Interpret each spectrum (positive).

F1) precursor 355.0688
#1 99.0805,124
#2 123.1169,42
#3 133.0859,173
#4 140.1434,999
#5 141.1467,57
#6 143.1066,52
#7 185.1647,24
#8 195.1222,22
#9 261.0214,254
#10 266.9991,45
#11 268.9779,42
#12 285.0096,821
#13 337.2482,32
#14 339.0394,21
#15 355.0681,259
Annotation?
Likely siloxane background ion. Eluted at 3.8 min.

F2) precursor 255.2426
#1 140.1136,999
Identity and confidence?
The ion is C15H31N2O+. This scan alone may not settle the call. Some main peaks are unassigned, so the spectrum may be mixed. Eluted at 3.8 min.

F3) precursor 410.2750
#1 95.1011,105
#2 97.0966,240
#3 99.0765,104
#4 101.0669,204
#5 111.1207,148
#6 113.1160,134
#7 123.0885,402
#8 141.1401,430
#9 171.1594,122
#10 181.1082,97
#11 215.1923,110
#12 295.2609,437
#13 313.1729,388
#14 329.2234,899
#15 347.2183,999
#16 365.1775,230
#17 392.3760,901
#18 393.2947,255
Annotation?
Tentative composition C19H40NO8+. This scan alone may not settle the call. Some main peaks are unassigned, so the spectrum may be mixed. Eluted at 4.3 min.

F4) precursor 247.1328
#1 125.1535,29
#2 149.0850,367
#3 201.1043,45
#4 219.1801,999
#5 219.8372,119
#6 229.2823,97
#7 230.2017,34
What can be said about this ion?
The ion is C15H19O3+. This scan alone may not settle the call. Some main peaks are unassigned, so the spectrum may be mixed. Eluted at 4.5 min.

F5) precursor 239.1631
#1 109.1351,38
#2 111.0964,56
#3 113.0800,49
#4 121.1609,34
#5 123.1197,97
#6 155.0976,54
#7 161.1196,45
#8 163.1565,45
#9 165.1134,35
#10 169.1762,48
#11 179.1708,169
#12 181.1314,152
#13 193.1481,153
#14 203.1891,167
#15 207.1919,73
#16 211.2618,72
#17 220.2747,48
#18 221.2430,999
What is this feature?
Tentative composition C14H23O3+. This scan alone may not settle the call. Some main peaks are unassigned, so the spectrum may be mixed. Eluted at 4.8 min.

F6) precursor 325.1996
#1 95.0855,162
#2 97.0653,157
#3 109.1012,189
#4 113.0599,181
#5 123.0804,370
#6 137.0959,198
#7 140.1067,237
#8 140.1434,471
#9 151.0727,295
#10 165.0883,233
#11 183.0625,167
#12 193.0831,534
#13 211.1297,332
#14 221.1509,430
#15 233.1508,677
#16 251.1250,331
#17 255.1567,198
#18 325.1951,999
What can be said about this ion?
Low-mass fragments fit 140.1434 C9H18N+, 109.1012 C8H13+, 97.0653 C6H9O+, 95.0855 C7H11+. Eluted at 4.9 min.

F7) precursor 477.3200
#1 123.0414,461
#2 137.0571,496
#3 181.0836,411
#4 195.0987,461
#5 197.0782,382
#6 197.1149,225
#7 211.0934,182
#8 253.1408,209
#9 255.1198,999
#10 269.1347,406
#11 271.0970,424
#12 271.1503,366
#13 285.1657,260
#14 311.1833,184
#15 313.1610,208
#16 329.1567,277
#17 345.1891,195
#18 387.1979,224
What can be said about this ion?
Tentative composition C28H45O6+. This scan alone may not settle the call. Some main peaks are unassigned, so the spectrum may be mixed. Eluted at 5.1 min.

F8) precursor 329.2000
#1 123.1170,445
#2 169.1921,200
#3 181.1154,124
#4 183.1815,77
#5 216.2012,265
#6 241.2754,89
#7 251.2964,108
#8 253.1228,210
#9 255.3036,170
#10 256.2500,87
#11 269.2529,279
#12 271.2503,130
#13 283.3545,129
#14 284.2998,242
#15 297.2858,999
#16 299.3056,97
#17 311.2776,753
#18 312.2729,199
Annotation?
Low-mass fragments fit 123.1170 C9H15+. Eluted at 5.6 min.

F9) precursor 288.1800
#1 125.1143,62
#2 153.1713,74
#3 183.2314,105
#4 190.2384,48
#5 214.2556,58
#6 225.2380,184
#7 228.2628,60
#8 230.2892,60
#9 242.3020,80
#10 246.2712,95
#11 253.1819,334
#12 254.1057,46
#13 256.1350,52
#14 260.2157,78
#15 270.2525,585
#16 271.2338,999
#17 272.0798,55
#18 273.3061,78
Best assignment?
Tentative composition C14H26NO5+. This scan alone may not settle the call. Some main peaks are unassigned, so the spectrum may be mixed. Eluted at 5.7 min.

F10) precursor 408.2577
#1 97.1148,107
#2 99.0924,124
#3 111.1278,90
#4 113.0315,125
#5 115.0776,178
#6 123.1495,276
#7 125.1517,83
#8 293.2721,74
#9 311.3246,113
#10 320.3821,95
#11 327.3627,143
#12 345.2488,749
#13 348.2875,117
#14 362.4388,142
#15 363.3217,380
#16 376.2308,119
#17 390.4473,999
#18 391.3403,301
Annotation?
Precursor loses CH4O to 376.2308. Low-mass fragments fit 99.0924 C5H11N2+. Eluted at 5.7 min.

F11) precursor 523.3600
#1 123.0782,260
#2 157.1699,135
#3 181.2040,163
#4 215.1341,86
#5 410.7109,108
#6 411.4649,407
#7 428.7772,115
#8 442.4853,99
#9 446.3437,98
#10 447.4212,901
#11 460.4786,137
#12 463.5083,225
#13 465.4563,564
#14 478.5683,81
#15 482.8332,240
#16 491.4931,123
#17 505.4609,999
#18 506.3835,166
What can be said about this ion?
Low-mass fragments fit 157.1699 C9H21N2+. Eluted at 6.1 min.

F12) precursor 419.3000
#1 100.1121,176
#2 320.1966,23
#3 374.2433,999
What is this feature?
Formula candidates: C23H39N4O3+ 0.35. Precursor loses C2H7N to 374.2433. Low-mass fragments fit 100.1121 C6H14N+. Eluted at 6.1 min.

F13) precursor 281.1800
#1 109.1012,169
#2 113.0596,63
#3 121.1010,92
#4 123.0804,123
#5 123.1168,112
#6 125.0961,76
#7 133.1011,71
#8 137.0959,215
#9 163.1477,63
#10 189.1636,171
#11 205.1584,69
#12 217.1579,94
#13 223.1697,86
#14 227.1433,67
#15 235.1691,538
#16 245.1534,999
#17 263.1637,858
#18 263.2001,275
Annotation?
Unknown. Eluted at 6.6 min.

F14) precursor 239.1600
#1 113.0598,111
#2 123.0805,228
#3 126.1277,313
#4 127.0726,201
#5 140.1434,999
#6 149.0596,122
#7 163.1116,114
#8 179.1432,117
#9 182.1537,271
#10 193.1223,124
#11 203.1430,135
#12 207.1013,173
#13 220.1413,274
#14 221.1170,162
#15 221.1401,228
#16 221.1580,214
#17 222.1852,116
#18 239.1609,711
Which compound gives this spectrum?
Not annotated. Eluted at 6.7 min.

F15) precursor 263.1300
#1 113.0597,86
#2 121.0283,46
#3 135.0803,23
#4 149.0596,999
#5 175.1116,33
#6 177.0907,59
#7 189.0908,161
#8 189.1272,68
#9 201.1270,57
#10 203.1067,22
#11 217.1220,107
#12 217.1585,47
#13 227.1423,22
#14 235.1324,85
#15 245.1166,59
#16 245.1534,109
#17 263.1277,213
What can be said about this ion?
Formula candidates: C12H23O4S+ 0.10. Eluted at 7.4 min.

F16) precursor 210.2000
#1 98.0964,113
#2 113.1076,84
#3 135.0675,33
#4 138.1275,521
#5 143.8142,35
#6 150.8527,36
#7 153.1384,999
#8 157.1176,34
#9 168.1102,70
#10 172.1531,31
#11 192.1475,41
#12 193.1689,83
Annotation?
No annotation. Eluted at 7.5 min.

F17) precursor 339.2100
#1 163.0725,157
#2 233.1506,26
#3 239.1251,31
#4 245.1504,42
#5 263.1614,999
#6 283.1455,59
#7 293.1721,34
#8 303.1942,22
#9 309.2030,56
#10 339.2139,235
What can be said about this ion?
Formula candidates: C14H31N2O7+ 0.12. Eluted at 7.5 min.

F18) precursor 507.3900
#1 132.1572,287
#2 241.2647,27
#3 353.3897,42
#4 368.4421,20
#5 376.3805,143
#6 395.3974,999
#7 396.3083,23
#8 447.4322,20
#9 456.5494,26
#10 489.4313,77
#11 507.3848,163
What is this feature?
Formula candidates: C28H51N4O4+ 0.23. Eluted at 8.6 min.

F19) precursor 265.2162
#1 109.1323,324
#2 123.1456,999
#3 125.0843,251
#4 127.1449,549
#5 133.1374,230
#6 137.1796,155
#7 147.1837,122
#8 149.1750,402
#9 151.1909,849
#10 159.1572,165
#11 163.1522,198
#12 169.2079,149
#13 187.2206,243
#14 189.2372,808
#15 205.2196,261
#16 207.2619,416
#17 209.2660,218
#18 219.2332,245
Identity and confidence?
The ion is C17H29O2+. This scan alone may not settle the call. Some main peaks are unassigned, so the spectrum may be mixed. Eluted at 9.1 min.

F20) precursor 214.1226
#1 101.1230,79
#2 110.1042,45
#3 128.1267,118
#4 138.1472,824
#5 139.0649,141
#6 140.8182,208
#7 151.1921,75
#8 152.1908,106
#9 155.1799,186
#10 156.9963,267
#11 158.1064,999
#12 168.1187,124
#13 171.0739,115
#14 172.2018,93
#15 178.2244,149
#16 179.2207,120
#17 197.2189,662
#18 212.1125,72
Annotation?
Precursor loses CH2O2 to 168.1187. Eluted at 9.3 min.

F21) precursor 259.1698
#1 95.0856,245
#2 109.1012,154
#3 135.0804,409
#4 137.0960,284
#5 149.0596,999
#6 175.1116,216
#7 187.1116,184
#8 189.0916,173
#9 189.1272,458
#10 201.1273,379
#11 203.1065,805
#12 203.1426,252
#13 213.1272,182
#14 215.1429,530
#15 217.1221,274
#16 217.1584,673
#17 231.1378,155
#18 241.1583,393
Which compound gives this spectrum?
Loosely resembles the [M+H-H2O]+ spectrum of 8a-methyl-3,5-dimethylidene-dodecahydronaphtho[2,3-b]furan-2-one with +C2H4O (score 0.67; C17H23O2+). Formula candidates: C17H23O2+ 0.89. If C17H23O2+: peaks explained: 241.1583 C17H21O+, 231.1378 C15H19O2+, 217.1584 C15H21O+, 217.1221 C14H17O2+, 215.1429 C15H19O+, 213.1272 C15H17O+, 203.1426 C14H19O+, 203.1065 C13H15O2+, 201.1273 C14H17O+, 189.1272 C13H17O+, 189.0916 C12H13O2+, 187.1116 C13H15O+, 175.1116 C12H15O+, 149.0596 C9H9O2+, 137.0960 C9H13O+, 135.0804 C9H11O+, 109.1012 C8H13+, 95.0856 C7H11+. Precursor loses C4H8 to 203.1065. Eluted at 9.3 min.

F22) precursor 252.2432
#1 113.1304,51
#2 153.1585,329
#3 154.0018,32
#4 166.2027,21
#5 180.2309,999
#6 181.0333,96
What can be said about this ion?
The ion is C15H30N3+. This scan alone may not settle the call. Some main peaks are unassigned, so the spectrum may be mixed. Eluted at 10.2 min.

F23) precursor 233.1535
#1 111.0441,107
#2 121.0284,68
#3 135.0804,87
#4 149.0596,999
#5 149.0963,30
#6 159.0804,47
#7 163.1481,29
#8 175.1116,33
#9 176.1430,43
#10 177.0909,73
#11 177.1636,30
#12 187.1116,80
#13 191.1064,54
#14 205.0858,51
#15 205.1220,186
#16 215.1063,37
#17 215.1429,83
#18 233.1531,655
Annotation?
Likely formula C15H20O2 ([M+H]+, ion C15H21O2+). Eluted at 10.2 min.
Fragment ions: 111.0441: C6H7O2+ (C9H14 lost); 121.0284: C7H5O2+ (C8H16 lost); 135.0804: C9H11O+ (C6H10O lost); 149.0596: C9H9O2+ (C6H12 lost); 159.0804: C11H11O+ (C4H10O lost); 177.0909: C11H13O2+ (C4H8 lost); 187.1116: C13H15O+ (C2H6O lost); 191.1064: C12H15O2+ (C3H6 lost); 205.1220: C13H17O2+ (C2H4 lost); 215.1429: C15H19O+ (H2O lost); 233.1531: precursor

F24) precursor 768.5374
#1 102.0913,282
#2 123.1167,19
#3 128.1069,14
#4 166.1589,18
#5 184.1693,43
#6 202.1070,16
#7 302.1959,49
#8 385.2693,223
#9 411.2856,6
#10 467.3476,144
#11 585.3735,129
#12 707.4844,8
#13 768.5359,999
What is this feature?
Low-mass fragments fit 166.1589 C11H20N+, 123.1167 C9H15+. Eluted at 10.2 min.

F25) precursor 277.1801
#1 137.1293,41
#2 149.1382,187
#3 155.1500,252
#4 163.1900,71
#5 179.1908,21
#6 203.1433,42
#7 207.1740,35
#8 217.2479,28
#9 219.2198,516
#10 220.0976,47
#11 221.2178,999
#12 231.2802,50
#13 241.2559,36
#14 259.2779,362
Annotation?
The ion is C17H25O3+. This scan alone may not settle the call. Some main peaks are unassigned, so the spectrum may be mixed. Eluted at 12.2 min.

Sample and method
Sample origin: Homo sapiens
MS platform: LTQ Orbitrap Velos
Preparation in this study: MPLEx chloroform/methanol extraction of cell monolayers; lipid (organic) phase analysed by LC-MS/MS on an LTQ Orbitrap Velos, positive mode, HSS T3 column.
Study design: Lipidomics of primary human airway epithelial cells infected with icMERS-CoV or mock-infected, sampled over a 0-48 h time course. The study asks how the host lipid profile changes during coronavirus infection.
Sample metadata: material: primary human airway epithelial cells; method: lipidomics LC-MS/MS positive mode, HSS T3 column, LTQ Orbitrap Velos; treatment: mock infection; time: 24 h
Dataset: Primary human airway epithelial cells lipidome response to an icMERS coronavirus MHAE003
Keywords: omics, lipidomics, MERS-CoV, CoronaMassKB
